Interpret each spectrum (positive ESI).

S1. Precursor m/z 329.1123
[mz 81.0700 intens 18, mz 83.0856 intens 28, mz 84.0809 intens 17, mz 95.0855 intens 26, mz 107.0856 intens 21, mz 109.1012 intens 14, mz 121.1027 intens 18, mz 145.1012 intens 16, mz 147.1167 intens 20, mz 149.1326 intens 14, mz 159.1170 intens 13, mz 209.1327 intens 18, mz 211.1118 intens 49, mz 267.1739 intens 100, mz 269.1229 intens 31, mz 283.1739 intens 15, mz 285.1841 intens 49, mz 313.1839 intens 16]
Tentative composition C17H17N2O5+. This scan alone may not settle the call. RT = 198 s

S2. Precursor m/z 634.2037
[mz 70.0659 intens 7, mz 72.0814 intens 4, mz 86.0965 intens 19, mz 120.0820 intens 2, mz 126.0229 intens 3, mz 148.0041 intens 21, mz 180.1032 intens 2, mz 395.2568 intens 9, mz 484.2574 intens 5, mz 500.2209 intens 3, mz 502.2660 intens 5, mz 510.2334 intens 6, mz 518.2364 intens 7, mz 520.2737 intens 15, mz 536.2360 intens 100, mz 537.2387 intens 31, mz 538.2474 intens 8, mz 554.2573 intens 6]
By mass alone: 86.0965 C5H12N+, 70.0659 C4H8N+. RT = 197 s

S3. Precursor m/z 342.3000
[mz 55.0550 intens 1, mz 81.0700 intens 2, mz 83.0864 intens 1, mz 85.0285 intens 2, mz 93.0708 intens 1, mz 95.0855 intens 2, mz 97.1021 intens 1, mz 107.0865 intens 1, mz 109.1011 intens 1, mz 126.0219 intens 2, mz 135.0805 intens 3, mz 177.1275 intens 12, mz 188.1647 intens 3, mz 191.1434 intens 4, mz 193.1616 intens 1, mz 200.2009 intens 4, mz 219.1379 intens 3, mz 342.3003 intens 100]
Tentative composition C20H40NO3+. Estimated probability 0.73. RT = 195 s

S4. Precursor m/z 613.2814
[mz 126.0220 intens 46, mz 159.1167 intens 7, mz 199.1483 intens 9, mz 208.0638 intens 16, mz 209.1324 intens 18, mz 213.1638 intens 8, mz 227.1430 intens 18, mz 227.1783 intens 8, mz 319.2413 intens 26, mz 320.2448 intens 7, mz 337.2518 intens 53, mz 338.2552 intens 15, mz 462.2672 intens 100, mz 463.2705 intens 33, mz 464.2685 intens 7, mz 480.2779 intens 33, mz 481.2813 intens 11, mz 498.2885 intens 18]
[M+NH4]+ of C26H45NO10S2; a weak lead is 3-Sulfocholyltaurine, CC(CCC(=O)NCCS(=O)(=O)O)C1CCC2C3C(O)CC4CC(OS(=O)(=O)O)CCC4(C)C3CC(O)C12C or something close to it. Estimated probability 0.52. RT = 198 s.
Structure candidates for C26H45NO10S2 [M+NH4]+, most likely first: 0.28 3-Sulfocholyltaurine, CC(CCC(=O)NCCS(=O)(=O)O)C1CCC2C3C(O)CC4CC(OS(=O)(=O)O)CCC4(C)C3CC(O)C12C; 0.14 CC(CCC(=O)NCCS(=O)(=O)O)C1CCC2C3C(OS(=O)(=O)O)CC4CC(O)CCC4(C)C3CC(O)C12C; 0.03 CC(CCC(=O)NCCS(=O)(=O)O)C1CCC2C3C(O)CC4CC(O)CCC4(C)C3CC(OS(=O)(=O)O)C12C (in silico); 0.55 none of these

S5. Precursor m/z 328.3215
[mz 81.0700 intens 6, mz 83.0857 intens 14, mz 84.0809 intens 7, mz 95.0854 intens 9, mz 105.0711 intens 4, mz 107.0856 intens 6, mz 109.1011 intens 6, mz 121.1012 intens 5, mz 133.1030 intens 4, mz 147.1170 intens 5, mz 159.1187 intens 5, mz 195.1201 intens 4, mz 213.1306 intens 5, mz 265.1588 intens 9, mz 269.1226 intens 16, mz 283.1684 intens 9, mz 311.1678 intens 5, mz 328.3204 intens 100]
By mass alone: 121.1012 C9H13+, 109.1011 C8H13+, 107.0856 C8H11+, 95.0854 C7H11+, 84.0809 C5H10N+, 83.0857 C6H11+, 81.0700 C6H9+. RT = 196 s

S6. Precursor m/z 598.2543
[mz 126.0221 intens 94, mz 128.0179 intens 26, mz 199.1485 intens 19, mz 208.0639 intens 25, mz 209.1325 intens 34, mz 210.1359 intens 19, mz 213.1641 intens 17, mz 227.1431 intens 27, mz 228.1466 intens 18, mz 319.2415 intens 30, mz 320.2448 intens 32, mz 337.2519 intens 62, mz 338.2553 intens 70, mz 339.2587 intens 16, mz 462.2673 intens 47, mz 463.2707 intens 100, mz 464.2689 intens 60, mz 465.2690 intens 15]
Unknown. RT = 198 s

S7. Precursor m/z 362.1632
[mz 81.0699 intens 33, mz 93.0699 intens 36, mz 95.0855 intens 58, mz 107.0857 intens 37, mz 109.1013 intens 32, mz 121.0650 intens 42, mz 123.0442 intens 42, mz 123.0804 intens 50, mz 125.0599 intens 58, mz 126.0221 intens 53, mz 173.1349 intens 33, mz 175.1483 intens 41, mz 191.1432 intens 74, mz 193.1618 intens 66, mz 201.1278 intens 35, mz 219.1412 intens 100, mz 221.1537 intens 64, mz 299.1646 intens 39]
Tentative composition C16H28NO6S+. Another ion of the same compound would help confirm this. Estimated probability 0.69. RT = 197 s

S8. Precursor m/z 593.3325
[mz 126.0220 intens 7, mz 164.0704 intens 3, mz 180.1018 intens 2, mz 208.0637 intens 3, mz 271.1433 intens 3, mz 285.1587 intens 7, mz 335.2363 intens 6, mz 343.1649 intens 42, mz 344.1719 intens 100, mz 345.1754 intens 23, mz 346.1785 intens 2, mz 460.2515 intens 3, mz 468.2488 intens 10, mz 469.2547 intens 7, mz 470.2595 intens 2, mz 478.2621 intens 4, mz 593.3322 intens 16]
Assigned ions: 468.2488 C26H34N3O5+, 343.1649 C19H23N2O4+, 285.1587 C17H21N2O2+. Ion C33H45N4O6+, likely [M+H]+ of C33H44N4O6; structure open. Estimated probability 0.72. RT = 197 s.
Structure candidates for C33H44N4O6 [M+H]+, most likely first: 0.16 CCC1=C(C)C(Cc2[nH]c(C=C3N=C(CC4NC(=O)C(C)C4CC)C(C)=C3CCC(=O)O)c(CCC(=O)O)c2C)NC1=O (in silico); 0.84 none of these

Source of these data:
Source: Mus musculus
Acquired on: Q-Exactive
Preparation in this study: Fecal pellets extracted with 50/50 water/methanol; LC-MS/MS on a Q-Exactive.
Sample metadata: medium: high-fat diet; latitude and longitude as deposited: 32.84 N, 117.26 W; cage: 12; treatment: room air control; setting: On counter; extract: 50/50 water/methanol; genotype: LDLR knockout; material: feces; time: collection 2; dose: 4 weeks
Study: Mouse Fecal Metabolites
MassIVE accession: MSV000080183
